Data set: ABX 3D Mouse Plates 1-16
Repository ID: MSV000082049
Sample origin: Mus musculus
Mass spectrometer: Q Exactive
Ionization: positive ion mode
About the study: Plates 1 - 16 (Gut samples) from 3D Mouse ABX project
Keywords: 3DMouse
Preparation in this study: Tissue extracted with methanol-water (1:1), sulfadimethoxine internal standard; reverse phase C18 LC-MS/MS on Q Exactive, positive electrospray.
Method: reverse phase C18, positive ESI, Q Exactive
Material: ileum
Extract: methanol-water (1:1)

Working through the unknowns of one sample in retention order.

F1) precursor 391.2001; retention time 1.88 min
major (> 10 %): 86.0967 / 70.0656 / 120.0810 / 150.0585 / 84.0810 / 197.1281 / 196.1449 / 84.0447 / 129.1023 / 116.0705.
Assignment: Fragments: 197.1281 C10H17N2O2+, 150.0585 C5H12NO2S+, 120.0810 C8H10N+, 86.0967 C5H12N+, 84.0810 C5H10N+, 70.0656 C4H8N+. [M+H]+ of C16H30N4O5S; a weak lead is Gln-Leu-Met, CSCCC(NC(=O)C(CC(C)C)NC(=O)C(N)CCC(N)=O)C(=O)O or something close to it.
Chance of each structure for C16H30N4O5S [M+H]+: Gln-Leu-Met, CSCCC(NC(=O)C(CC(C)C)NC(=O)C(N)CCC(N)=O)C(=O)O: 0.18 | Gln-Ile-Met, CCC(C)C(NC(=O)C(N)CCC(N)=O)C(=O)NC(CCSC)C(=O)O: 0.14 | not listed: 0.68

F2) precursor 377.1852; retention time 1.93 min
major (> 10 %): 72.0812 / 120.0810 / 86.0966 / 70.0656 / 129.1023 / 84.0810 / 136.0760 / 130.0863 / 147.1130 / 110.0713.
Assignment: Fragment formulas: 120.0810 C8H10N+, 72.0812 C4H10N+. Tentative composition C15H29N4O5S+.

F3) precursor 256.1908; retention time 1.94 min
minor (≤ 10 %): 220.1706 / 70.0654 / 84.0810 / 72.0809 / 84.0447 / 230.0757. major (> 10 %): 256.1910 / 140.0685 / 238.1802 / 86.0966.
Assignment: Tentative composition C14H26NO3+. A better scan would help confirm this.
